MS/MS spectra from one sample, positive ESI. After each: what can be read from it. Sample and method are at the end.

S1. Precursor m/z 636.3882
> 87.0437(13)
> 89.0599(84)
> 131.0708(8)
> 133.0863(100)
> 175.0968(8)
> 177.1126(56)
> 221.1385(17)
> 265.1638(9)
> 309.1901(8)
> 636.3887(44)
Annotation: Fragments with one fitting formula: 133.0863 C6H13O3+, 131.0708 C6H11O3+, 89.0599 C4H9O2+, 87.0437 C4H7O2+. Commonly read as 133.0863 (polyethylene glycol unit), 89.0599 (polyethylene glycol unit), though other structures fit. It comes off at 180 s.

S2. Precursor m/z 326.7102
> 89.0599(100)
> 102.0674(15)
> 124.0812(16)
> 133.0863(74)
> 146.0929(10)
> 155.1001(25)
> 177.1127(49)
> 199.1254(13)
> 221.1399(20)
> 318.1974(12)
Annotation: Fragments with one fitting formula: 89.0599 C4H9O2+. Commonly read as 89.0599 (polyethylene glycol unit), though other structures fit. It comes off at 180 s.

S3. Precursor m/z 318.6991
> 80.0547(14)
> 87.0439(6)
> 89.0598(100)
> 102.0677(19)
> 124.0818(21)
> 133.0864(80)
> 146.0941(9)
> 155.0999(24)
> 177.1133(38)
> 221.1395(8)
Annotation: Fragments with one fitting formula: 89.0598 C4H9O2+, 87.0439 C4H7O2+. Commonly read as 89.0598 (polyethylene glycol unit), though other structures fit. It comes off at 181 s.

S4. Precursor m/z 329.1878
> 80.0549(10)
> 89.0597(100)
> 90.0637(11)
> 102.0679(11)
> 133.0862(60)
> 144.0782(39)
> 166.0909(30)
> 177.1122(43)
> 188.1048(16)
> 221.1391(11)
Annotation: Formula candidates: C17H30O4P+ 0.15. Fragments with one fitting formula: 89.0597 C4H9O2+. Commonly read as 89.0597 (polyethylene glycol unit), though other structures fit. It comes off at 181 s.

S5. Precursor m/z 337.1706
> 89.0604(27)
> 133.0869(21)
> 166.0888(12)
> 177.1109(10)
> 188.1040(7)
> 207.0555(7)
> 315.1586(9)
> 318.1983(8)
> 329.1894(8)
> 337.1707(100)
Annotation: Fragments with one fitting formula: 133.0869 C6H13O3+, 89.0604 C4H9O2+. Commonly read as 133.0869 (polyethylene glycol unit), 89.0604 (polyethylene glycol unit), though other structures fit. It comes off at 182 s.

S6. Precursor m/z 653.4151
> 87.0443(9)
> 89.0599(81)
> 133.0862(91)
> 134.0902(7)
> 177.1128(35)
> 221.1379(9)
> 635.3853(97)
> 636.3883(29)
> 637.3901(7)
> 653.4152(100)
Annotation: Fragments with one fitting formula: 89.0599 C4H9O2+, 87.0443 C4H7O2+. Commonly read as 89.0599 (polyethylene glycol unit), though other structures fit. It comes off at 182 s.

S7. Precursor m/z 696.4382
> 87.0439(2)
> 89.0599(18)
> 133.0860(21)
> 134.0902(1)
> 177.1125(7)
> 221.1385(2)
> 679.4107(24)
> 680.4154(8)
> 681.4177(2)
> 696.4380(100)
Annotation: Likely HO-PEG15-OH, OCCOCCOCCOCCOCCOCCOCCOCCOCCOCCOCCOCCOCCOCCOCCO (C30H62O16, [M+NH4]+). Likely class: Organooxygen compounds. (p = 0.76). It comes off at 183 s.
Structure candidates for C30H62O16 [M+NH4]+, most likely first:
- HO-PEG15-OH, OCCOCCOCCOCCOCCOCCOCCOCCOCCOCCOCCOCCOCCOCCOCCO 0.76
- other 0.24
Peak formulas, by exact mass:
- 87.0439 = C4H7O2+
- 89.0599 = C4H9O2+ (*CCOCCO)
- 133.0860 = C6H13O3+ (*CCOCCOCCO)
- 177.1125 = C8H17O4+ (*CCOCCOCCOCCO)
- 221.1385 = C10H21O5+ (*CCOCCOCCOCCOCCO)
- 679.4107 = C30H63O16+ (NH3 lost)
- 696.4380 = C30H66NO16+ precursor

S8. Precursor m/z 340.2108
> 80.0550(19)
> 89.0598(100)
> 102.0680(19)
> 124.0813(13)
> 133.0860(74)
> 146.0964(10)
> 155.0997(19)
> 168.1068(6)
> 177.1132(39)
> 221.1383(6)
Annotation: Formula candidates: C18H30NO5+ 0.32. Fragments with one fitting formula: 146.0964 C10H12N+, 89.0598 C4H9O2+. Commonly read as 89.0598 (polyethylene glycol unit), though other structures fit. It comes off at 183 s.

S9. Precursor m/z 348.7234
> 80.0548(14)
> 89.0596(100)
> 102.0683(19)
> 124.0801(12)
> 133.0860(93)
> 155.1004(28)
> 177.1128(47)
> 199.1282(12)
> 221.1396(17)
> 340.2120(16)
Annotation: Fragments with one fitting formula: 89.0596 C4H9O2+. Commonly read as 89.0596 (polyethylene glycol unit), though other structures fit. It comes off at 183 s.

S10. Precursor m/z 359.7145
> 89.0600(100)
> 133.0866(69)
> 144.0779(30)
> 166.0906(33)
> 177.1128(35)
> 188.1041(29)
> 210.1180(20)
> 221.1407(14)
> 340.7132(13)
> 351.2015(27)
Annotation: Fragments with one fitting formula: 133.0866 C6H13O3+, 89.0600 C4H9O2+. Commonly read as 133.0866 (polyethylene glycol unit), 89.0600 (polyethylene glycol unit), though other structures fit. It comes off at 184 s.

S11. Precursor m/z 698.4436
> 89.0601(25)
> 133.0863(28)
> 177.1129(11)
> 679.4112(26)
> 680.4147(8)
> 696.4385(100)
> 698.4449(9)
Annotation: [M+NH4]+ of C30H62O16; best candidate, uncertain: HO-PEG15-OH, OCCOCCOCCOCCOCCOCCOCCOCCOCCOCCOCCOCCOCCOCCOCCO. What was isolated is the M+2 isotope of that ion. (p = 0.63). It comes off at 184 s.

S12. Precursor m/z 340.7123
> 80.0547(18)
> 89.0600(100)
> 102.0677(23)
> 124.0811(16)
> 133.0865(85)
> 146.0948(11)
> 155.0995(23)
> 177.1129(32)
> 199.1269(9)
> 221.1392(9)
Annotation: Fragments with one fitting formula: 133.0865 C6H13O3+, 89.0600 C4H9O2+. Commonly read as 133.0865 (polyethylene glycol unit), 89.0600 (polyethylene glycol unit), though other structures fit. It comes off at 184 s.

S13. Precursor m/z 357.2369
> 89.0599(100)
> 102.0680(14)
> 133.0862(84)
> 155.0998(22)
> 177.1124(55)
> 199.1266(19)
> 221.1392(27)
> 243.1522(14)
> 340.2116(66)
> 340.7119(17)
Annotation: Formula candidates: C18H33N2O5+ 0.62; C16H34N2NaO5+ 0.09. Mass differences fit NH3 to 340.2116. Fragments with one fitting formula: 89.0599 C4H9O2+. Commonly read as 89.0599 (polyethylene glycol unit), though other structures fit. It comes off at 184 s.

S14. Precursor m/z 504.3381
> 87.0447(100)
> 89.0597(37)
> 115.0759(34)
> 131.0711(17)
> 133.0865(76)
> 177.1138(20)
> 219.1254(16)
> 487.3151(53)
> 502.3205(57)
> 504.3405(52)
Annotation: Tentative composition C22H50NO11+. (p = 0.58). It comes off at 185 s.
Structure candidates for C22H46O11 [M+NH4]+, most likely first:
- OCCOCCOCCOCCOCCCCOCCOCCOCCOCCOCCO 0.21
- other 0.79
Peak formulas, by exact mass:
- 87.0447 = C4H7O2+
- 89.0597 = C4H9O2+
- 115.0759 = C6H11O2+
- 131.0711 = C6H11O3+
- 133.0865 = C6H13O3+
- 219.1254 = C13H17NO2+•
- 487.3151 = C22H47O11+ (NH3 lost)
- 504.3405 = C22H50NO11+ precursor

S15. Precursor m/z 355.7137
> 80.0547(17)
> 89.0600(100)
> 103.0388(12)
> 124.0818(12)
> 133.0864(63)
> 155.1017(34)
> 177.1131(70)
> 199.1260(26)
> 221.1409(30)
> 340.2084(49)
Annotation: Fragments with one fitting formula: 133.0864 C6H13O3+, 103.0388 C4H7O3+, 89.0600 C4H9O2+. Commonly read as 133.0864 (polyethylene glycol unit), 89.0600 (polyethylene glycol unit), though other structures fit. It comes off at 186 s.

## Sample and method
Species: Homo sapiens
Instrument: maXis impact HD
Material: stool (fecal swab)
Method: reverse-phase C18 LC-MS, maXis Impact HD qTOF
Extract: 90% ethanol-water
Data set: American Gut Phase 1 - Metabolomics
